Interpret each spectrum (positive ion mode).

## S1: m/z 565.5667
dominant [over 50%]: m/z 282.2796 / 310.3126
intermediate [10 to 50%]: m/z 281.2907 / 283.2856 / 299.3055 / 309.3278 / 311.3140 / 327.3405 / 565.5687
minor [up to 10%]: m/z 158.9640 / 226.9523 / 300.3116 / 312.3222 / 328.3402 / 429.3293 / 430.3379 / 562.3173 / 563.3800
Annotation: Tentative composition C36H73N2O2+. The call may need more than this one scan. Observed at 617 s.

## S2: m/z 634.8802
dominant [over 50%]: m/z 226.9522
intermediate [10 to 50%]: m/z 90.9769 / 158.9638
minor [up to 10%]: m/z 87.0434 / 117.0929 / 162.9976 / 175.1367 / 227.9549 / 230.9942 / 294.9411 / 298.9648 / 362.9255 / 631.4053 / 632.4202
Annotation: Reads as inorganic or metal-containing ion. Observed at 681 s.

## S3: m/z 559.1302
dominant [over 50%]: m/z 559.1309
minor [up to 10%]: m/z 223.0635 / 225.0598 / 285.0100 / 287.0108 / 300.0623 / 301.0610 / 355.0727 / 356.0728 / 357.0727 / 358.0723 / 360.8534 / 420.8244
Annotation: Reads as siloxane background ion. This scan alone may not settle the call. Observed at 519 s.

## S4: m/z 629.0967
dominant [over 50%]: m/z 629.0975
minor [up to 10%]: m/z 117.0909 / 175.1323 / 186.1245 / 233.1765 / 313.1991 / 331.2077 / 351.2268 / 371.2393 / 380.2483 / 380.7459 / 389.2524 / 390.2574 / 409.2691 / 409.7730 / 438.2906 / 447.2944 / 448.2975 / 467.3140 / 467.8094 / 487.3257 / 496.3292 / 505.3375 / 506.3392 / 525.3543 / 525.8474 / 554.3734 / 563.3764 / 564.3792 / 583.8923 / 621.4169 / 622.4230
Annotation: Reads as inorganic or metal-containing ion. This scan alone may not settle the call. Observed at 658 s.

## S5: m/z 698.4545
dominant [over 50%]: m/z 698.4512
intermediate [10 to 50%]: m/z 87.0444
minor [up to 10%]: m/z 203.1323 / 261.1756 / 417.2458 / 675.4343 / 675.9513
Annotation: Reads as siloxane background ion. This scan alone may not settle the call. Observed at 578 s.

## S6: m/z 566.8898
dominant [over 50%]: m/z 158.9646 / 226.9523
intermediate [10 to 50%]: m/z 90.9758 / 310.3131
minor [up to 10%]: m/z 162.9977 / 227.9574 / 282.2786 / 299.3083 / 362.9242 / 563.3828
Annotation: Reads as inorganic or metal-containing ion. Observed at 675 s.

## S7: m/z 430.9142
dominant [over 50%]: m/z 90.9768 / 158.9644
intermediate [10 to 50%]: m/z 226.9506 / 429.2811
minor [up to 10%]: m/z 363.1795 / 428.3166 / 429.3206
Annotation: Likely salt cluster ion: C6H6O12Na7+. Observed at 695 s.

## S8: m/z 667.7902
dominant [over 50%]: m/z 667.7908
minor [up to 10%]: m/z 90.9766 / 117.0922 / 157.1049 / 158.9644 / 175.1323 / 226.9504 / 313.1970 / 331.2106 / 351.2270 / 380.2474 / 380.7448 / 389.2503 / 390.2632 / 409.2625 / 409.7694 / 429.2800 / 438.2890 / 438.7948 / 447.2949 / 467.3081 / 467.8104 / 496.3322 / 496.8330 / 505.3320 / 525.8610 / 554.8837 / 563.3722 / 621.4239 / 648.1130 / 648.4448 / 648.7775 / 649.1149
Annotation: Reads as inorganic or metal-containing ion. This scan alone may not settle the call. Observed at 686 s.

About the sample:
Species: Mus musculus
Acquired on: maXis
Preparation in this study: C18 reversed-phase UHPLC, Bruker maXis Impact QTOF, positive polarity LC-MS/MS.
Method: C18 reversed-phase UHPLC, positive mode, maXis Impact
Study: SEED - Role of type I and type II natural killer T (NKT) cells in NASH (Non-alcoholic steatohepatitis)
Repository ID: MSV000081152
